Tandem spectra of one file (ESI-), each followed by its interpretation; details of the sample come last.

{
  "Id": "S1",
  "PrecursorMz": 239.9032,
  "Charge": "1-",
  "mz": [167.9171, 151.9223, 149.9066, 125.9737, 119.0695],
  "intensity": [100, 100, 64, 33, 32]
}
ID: Reads as inorganic or metal-containing ion. Confidence 0.65. Observed at 0.1 min. CE 35.

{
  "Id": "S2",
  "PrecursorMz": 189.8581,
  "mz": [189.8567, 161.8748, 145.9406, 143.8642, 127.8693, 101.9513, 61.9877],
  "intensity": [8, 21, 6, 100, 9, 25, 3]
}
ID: Reads as inorganic or metal-containing ion. Confidence 0.80. Observed at 0.1 min. CE 35.

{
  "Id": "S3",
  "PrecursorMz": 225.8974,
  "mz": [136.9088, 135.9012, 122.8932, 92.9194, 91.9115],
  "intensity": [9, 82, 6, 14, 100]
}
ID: Reads as inorganic or metal-containing ion. Confidence 0.80. Observed at 0.2 min. CE 35.

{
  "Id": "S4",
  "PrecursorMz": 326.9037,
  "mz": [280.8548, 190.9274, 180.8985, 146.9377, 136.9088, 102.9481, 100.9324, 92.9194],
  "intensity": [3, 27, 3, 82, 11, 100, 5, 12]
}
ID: Reads as inorganic or metal-containing ion. Confidence 0.80. Observed at 0.2 min. CE 35.

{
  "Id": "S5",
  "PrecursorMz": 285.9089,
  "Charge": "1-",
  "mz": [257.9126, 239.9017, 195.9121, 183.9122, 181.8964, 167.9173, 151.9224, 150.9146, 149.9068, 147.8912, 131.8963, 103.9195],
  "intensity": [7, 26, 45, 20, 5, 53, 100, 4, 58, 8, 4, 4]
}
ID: Reads as inorganic or metal-containing ion. Confidence 0.80. Observed at 0.2 min. CE 35.

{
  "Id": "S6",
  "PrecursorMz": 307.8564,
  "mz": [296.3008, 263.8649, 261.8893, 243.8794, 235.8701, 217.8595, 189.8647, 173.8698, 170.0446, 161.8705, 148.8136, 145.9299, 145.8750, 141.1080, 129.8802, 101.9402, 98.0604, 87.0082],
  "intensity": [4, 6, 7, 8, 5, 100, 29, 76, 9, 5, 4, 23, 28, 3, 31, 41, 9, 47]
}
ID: Reads as inorganic or metal-containing ion. Confidence 0.80. Observed at 0.2 min. CE 35.

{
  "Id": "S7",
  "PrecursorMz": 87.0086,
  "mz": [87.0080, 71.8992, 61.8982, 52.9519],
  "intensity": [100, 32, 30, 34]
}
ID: Ion formula probably C3H3O3-. Observed at 0.2 min. CE 35.

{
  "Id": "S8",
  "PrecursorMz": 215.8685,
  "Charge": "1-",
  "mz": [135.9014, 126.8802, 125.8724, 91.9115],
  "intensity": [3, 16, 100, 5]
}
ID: Reads as inorganic or metal-containing ion. Confidence 0.80. Observed at 0.2 min. CE 35.

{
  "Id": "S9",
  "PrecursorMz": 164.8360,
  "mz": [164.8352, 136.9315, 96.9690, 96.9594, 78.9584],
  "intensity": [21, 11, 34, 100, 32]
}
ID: Reads as inorganic or metal-containing ion. Confidence 0.80. The spectrum may be mixed. Observed at 0.2 min. CE 35.

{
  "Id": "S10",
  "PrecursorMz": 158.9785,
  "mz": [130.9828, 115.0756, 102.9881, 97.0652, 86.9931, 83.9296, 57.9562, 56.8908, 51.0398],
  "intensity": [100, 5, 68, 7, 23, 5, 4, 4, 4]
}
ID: Probably not a sample metabolite as such: magnesium adduct ion, MgC3H3O6-. Confidence 0.86. Observed at 0.2 min. CE 35.

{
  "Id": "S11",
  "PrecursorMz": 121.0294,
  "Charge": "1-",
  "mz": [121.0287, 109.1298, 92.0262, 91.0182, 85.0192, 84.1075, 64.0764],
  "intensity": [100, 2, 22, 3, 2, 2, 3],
  "annotation": ["precursor", "", "C6H4O-•", "", "", "", ""]
}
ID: [M-H]- of C7H6O2; best candidate, uncertain: 4-hydroxybenzaldehyde, O=Cc1ccc(O)cc1. Class: Organooxygen compounds. Confidence 0.61. Observed at 0.2 min. CE 35.
Candidates for C7H6O2 [M-H]-, with the chance of each: 4-hydroxybenzaldehyde, O=Cc1ccc(O)cc1 (61%); 2-Hydroxybenzaldehyde, O=Cc1ccccc1O (6%); 3-Hydroxybenzaldehyde, O=Cc1cccc(O)c1 (4%); other (29%)

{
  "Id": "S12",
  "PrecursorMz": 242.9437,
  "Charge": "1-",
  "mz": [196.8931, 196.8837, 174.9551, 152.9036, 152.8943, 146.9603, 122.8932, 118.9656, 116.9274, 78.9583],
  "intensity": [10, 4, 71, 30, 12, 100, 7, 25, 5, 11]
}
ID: Reads as inorganic or metal-containing ion. Confidence 0.80. Observed at 0.2 min. CE 35.

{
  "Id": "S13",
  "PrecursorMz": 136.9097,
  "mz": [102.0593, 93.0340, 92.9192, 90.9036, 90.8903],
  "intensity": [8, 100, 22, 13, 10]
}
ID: No confident match or formula. The spectrum may be mixed. Observed at 0.2 min. CE 35.

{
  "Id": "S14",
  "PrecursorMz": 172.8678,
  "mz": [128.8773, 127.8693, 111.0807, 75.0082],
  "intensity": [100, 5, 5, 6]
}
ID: Reads as inorganic or metal-containing ion. Confidence 0.80. Observed at 0.2 min. CE 35.

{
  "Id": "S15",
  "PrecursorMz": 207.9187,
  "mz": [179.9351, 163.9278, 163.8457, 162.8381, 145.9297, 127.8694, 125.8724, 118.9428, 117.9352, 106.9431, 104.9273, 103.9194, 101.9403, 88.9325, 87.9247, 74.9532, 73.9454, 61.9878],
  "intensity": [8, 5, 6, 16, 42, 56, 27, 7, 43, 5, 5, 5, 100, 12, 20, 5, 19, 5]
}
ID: Reads as inorganic or metal-containing ion. Confidence 0.80. The spectrum may be mixed. Observed at 0.2 min. CE 35.

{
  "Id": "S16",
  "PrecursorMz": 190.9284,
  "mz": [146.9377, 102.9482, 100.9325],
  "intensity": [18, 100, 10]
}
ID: Reads as inorganic or metal-containing ion. Confidence 0.80. Observed at 0.2 min. CE 35.

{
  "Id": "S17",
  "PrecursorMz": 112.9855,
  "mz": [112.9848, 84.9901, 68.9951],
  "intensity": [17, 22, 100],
  "annotation": ["precursor", "CF3O-", "CF3-"]
}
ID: Likely Trifluoroacetic acid, O=C(O)C(F)(F)F (C2HF3O2, [M-H]-). Confidence 0.81. Observed at 0.2 min. CE 35.
Candidates for C2HF3O2 [M-H]-, with the chance of each: Trifluoroacetic acid, O=C(O)C(F)(F)F (81%); other (19%)

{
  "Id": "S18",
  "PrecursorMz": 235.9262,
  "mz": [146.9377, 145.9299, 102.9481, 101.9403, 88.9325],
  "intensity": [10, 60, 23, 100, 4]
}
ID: Reads as inorganic or metal-containing ion. Confidence 0.80. Observed at 0.2 min. CE 35.

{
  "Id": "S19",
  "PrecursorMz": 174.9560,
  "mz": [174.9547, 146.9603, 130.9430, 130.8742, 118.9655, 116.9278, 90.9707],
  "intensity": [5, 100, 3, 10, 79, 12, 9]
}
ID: Probably not a sample metabolite as such: calcium adduct ion, CaC3H3O6-. Confidence 0.89. Observed at 0.2 min. CE 35.

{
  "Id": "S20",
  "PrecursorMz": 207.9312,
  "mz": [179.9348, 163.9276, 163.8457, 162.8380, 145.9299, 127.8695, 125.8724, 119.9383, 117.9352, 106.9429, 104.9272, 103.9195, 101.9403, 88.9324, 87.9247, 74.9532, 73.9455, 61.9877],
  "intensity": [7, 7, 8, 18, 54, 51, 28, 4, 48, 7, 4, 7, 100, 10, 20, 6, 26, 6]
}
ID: Reads as inorganic or metal-containing ion. Confidence 0.80. Observed at 0.2 min. CE 35.

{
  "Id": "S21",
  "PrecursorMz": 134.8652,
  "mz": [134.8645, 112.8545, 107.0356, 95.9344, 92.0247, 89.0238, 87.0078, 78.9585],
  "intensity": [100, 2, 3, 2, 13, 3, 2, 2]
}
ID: Unknown. Observed at 0.2 min. CE 35.

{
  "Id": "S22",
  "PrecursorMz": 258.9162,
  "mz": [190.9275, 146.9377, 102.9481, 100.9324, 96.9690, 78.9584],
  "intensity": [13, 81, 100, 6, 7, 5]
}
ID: Reads as inorganic or metal-containing ion. Confidence 0.80. Observed at 0.2 min. CE 35.

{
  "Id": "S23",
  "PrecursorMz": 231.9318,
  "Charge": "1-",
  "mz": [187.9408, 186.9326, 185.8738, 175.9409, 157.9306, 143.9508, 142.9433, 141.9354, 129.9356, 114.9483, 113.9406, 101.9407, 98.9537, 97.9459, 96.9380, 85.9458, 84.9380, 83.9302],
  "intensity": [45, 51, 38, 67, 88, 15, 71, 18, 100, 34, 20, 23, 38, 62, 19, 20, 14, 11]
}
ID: Reads as inorganic or metal-containing ion. Confidence 0.80. Observed at 0.2 min. CE 35.

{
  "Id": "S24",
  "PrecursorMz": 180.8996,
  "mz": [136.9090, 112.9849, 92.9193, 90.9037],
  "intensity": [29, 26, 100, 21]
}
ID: Reads as inorganic or metal-containing ion. Confidence 0.80. Observed at 0.2 min. CE 35.

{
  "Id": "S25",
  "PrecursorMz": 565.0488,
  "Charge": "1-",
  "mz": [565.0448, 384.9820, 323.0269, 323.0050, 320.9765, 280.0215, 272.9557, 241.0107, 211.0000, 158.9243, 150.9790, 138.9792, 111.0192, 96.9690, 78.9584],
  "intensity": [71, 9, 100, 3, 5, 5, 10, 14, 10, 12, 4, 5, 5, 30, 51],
  "annotation": ["precursor", "C9H11N2O11P2-", "C9H12N2O9P-", "", "C6H11O11P2-", "C8H11NO8P-", "", "C6H10O8P-", "C5H8O7P-", "", "C3H4O5P-", "C2H4O5P-", "C4H3N2O2-", "H2O4P-", "O3P-"]
}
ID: Likely formula C15H24N2O17P2 ([M-H]-, ion C15H23N2O17P2-). Confidence 1.00. Observed at 0.2 min. CE 35.
Candidates for C15H24N2O17P2 [M-H]-, with the chance of each: Uridine diphosphate glucose, O=c1nc(O)ccn1C1OC(COP(=O)(O)OP(=O)(O)OC2OC(CO)C(O)C(O)C2O)C(O)C1O (30%); other (70%)

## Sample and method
Organism: Homo sapiens
Instrument: Thermo Fusion Tribrid Orbitrap
Study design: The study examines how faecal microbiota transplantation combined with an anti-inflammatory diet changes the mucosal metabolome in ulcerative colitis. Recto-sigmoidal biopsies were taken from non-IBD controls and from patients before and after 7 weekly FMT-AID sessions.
This injection: material: colon biopsy; clinical group: non-IBD control; treatment: none (non-IBD control); chromatography: Reversed phase; ACQUITY UPLC CSH C18 (100 x 1 mm, 1.7 um); factor: Control
Dataset: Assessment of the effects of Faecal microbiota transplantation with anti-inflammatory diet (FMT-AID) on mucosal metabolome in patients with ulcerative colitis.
